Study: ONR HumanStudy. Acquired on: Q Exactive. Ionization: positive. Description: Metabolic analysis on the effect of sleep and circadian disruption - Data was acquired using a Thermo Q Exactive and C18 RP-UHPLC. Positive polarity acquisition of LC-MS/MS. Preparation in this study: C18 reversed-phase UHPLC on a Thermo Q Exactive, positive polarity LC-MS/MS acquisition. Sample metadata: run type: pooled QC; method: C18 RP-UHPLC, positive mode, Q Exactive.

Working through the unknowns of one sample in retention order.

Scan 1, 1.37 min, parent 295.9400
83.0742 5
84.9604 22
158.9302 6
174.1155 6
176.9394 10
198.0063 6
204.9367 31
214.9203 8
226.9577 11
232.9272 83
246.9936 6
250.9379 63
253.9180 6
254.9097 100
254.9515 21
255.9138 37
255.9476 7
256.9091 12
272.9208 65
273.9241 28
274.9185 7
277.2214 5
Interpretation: Likely inorganic or metal-containing ion. Estimated probability 0.80.

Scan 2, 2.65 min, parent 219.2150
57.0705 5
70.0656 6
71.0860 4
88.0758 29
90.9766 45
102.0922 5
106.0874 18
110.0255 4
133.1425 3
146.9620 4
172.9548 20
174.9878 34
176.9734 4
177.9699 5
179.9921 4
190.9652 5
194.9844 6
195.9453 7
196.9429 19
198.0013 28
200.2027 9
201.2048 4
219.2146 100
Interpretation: Ion formula probably C12H28NO2+. What was isolated is the M+1 isotope of that ion.

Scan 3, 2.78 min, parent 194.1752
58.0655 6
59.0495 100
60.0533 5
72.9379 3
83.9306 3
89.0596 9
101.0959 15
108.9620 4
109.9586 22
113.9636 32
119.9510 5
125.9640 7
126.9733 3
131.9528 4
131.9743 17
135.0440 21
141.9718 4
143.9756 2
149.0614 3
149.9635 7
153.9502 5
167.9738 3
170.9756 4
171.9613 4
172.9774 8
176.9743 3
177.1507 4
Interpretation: Likely formula C9H20O3 ([M+NH4]+, ion C9H24NO3+). Estimated probability 0.80.
